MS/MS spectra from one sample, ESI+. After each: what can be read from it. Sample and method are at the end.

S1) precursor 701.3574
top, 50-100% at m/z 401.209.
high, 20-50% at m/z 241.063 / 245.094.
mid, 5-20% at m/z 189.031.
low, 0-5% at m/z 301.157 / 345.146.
Ion formula probably C35H59O10P2+. Observed at 513 s.
Assigned peaks: 189.031 = C7H10O4P+ | 241.063 = C11H14O4P+ | 245.094 = C11H18O4P+ | 401.209 = C20H34O6P+

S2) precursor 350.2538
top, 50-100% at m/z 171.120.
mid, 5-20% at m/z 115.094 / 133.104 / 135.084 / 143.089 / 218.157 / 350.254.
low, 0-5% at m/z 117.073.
Ranked ion formulas (unconfirmed): C18H40NOS2+ (82% of fragment height). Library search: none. Observed at 515 s.

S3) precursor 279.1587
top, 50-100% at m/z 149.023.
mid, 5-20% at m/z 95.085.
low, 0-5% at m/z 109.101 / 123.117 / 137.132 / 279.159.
[M+H]+ of C16H22O4; a weak lead is Dibutyl phthalate, CCCCOC(=O)c1ccccc1C(=O)OCCCC or something close to it. Observed at 516 s.
Ranked candidates for C16H22O4 [M+H]+: Dibutyl phthalate, CCCCOC(=O)c1ccccc1C(=O)OCCCC, p=0.52 | Diisobutyl phthalate, CC(C)COC(=O)c1ccccc1C(=O)OCC(C)C, p=0.07 | MEHP, CCCCC(CC)COC(=O)c1ccccc1C(=O)O, p=0.05 | something else, p=0.36
Assigned peaks: 95.085 = C7H11+ | 149.023 = C8H5O3+ | 279.159 = C16H23O4+ (precursor)

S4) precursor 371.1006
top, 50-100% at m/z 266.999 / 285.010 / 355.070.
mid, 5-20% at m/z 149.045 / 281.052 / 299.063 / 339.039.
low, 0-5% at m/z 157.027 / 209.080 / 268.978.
Reads as siloxane background ion. A better scan would help confirm this. Observed at 517 s.

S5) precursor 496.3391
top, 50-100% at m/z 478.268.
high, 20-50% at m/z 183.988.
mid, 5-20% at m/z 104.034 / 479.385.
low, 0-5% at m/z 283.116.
The ion is C24H51NO7P+. A better scan would help confirm this. Some main peaks are unassigned, so the spectrum may be mixed. Observed at 518 s.

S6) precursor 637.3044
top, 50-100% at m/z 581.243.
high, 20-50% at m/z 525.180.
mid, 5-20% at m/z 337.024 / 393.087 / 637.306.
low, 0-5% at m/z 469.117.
Precursor loses C4H8 to 581.243. Ranked ion formulas (unconfirmed): C29H49O15+ (96% of fragment height). If right, neutral C29H48O15, [M+H]+. Under C29H49O15+: fragments: 581.243 C25H41O15+, 525.180 C21H33O15+, 393.087 C11H21O15+, 337.024 C7H13O15+. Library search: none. Observed at 521 s.

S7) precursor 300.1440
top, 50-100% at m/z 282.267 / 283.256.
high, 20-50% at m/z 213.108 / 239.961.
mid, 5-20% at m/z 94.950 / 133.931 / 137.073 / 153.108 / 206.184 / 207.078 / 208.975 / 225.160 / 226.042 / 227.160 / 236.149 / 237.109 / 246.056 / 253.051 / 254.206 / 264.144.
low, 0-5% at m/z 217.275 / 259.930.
Ion formula probably C15H18N5O2+. A better scan would help confirm this. Some main peaks are unassigned, so the spectrum may be mixed. Observed at 522 s.

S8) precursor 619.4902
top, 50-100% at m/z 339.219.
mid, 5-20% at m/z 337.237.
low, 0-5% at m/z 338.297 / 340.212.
Ion formula probably C36H68NaO6+. A better scan would help confirm this. Observed at 524 s.

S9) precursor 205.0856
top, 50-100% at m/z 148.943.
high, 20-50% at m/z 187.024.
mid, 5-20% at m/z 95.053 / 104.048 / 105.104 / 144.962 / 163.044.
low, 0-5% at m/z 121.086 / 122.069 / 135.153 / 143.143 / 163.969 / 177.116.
Ion formula probably C12H13O3+. A better scan would help confirm this. Some main peaks are unassigned, so the spectrum may be mixed. Observed at 529 s.

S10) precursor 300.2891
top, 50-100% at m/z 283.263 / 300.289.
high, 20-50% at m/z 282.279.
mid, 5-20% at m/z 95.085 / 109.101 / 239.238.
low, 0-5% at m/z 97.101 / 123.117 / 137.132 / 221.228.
Likely Palmitoylethanolamide, CCCCCCCCCCCCCCCC(=O)NCCO or a close isomer (C18H37NO2, [M+H]+). Observed at 530 s.
Ranked candidates for C18H37NO2 [M+H]+: Palmitoylethanolamide, CCCCCCCCCCCCCCCC(=O)NCCO, p=0.75 | 2-aminoethyl hexadecanoate, CCCCCCCCCCCCCCCC(=O)OCCN, p=0.04 | something else, p=0.21
Assigned peaks: 95.085 = C7H11+ | 109.101 = C8H13+ | 123.117 = C9H15+ | 239.238 = C16H31O+ (C2H7NO lost) | 282.279 = C18H36NO+ (H2O lost) | 283.263 = C18H35O2+ (NH3 lost) | 300.289 = C18H38NO2+ (precursor)

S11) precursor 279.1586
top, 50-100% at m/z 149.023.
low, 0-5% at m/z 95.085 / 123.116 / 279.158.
[M+H]+ of C16H22O4; a weak lead is Dibutyl phthalate, CCCCOC(=O)c1ccccc1C(=O)OCCCC or something close to it. Observed at 538 s.
Ranked candidates for C16H22O4 [M+H]+: Dibutyl phthalate, CCCCOC(=O)c1ccccc1C(=O)OCCCC, p=0.51 | Diisobutyl phthalate, CC(C)COC(=O)c1ccccc1C(=O)OCC(C)C, p=0.07 | MEHP, CCCCC(CC)COC(=O)c1ccccc1C(=O)O, p=0.05 | something else, p=0.37
Assigned peaks: 149.023 = C8H5O3+ | 279.158 = C16H23O4+ (precursor)

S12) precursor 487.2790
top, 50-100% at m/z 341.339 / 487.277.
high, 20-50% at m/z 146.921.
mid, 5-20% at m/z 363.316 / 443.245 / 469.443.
Ion formula probably C23H45NaO7P+. A better scan would help confirm this. Observed at 544 s.

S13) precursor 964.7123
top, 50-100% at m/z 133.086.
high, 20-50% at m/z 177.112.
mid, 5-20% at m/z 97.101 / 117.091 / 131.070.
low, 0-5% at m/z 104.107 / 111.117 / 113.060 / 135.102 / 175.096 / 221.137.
Ion C48H102NO17+, likely [M+NH4]+ of C48H98O17; structure open. Observed at 551 s.
Ranked candidates for C48H98O17 [M+NH4]+: CCCCCCCCCCCCCCCCOCCOCCOCCOCCOCCOCCOCCOCCOCCOCCOCCOCCOCCOCCOCCOCCO, p=0.47 | something else, p=0.53
Assigned peaks: 97.101 = C7H13+ | 111.117 = C8H15+ | 117.091 = C6H13O2+ | 131.070 = C6H11O3+ | 133.086 = C6H13O3+ | 175.096 = C8H15O4+ | 177.112 = C8H17O4+

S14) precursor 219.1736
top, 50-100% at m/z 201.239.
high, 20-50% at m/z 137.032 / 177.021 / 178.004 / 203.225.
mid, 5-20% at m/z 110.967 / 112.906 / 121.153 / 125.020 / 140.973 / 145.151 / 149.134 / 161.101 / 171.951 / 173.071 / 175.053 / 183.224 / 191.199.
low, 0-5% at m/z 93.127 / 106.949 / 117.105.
The ion is C15H23O+. A better scan would help confirm this. Some main peaks are unassigned, so the spectrum may be mixed. Observed at 554 s.

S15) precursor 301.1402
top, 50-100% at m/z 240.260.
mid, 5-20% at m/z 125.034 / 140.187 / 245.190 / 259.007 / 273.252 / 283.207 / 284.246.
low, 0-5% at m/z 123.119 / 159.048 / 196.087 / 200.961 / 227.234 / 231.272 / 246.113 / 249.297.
The ion is C16H22NaO4+. This ion alone may not settle the call. Observed at 562 s.

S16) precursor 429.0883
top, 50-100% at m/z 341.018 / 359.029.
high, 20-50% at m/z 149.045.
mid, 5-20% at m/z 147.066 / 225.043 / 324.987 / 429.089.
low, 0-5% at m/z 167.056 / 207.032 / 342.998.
Reads as siloxane background ion. Observed at 562 s.

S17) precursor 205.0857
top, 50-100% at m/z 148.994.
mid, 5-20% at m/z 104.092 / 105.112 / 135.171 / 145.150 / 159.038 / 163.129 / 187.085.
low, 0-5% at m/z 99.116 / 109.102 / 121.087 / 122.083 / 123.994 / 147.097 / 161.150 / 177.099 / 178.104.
The ion is C12H13O3+. A better scan would help confirm this. Some main peaks are unassigned, so the spectrum may be mixed. Observed at 564 s.

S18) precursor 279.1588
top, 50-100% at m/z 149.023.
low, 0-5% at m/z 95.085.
[M+H]+ of C16H22O4; a weak lead is Dibutyl phthalate, CCCCOC(=O)c1ccccc1C(=O)OCCCC or something close to it. Likely class: Benzene and substituted derivatives. Observed at 565 s.
Ranked candidates for C16H22O4 [M+H]+: Dibutyl phthalate, CCCCOC(=O)c1ccccc1C(=O)OCCCC, p=0.52 | Diisobutyl phthalate, CC(C)COC(=O)c1ccccc1C(=O)OCC(C)C, p=0.07 | MEHP, CCCCC(CC)COC(=O)c1ccccc1C(=O)O, p=0.05 | something else, p=0.36
Assigned peaks: 149.023 = C8H5O3+

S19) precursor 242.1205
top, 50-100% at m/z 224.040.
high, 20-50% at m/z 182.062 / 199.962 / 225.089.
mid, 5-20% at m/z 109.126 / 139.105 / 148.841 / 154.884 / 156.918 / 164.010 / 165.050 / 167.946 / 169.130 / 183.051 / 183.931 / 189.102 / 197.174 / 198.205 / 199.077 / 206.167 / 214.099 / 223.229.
Ion formula probably C12H20NO2S+. A better scan would help confirm this. Some main peaks are unassigned, so the spectrum may be mixed. Observed at 572 s.

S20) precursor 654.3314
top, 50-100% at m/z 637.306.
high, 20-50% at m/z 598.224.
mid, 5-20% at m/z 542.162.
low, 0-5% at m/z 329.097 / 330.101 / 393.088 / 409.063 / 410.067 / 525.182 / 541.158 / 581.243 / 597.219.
Ion formula probably C33H54NO8P2+. This spectrum alone may not be enough to confirm it. Observed at 575 s.
Ranked candidates for C33H50O8P2 [M+NH4]+: CC(C)(C)c1ccc(OP2(=O)OCC3(CO2)COP(=O)(Oc2ccc(C(C)(C)C)cc2C(C)(C)C)OC3)c(C(C)(C)C)c1, p=0.30 | something else, p=0.70
Assigned peaks: 393.088 = C15H23O8P2+ | 637.306 = C33H51O8P2+ (NH3 lost)

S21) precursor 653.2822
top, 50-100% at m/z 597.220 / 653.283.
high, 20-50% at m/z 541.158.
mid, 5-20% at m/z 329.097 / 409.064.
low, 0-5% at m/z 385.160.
Precursor loses C4H8 to 597.220. Ranked ion formulas (unconfirmed): C36H40F3N2O6+ (96% of fragment height). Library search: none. Observed at 579 s.

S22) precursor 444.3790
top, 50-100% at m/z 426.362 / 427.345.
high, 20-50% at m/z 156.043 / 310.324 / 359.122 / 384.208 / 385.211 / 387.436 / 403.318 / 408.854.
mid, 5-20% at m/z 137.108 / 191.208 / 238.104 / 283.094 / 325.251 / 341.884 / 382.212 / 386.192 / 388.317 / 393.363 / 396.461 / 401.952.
Reads as siloxane background ion. A better scan would help confirm this. Observed at 582 s.

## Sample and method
Source: Homo sapiens
Acquired on: LTQ Velos ETD
Material: blood plasma
Clinical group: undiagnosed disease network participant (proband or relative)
Method: LC-MS/MS lipidomics positive mode
Title: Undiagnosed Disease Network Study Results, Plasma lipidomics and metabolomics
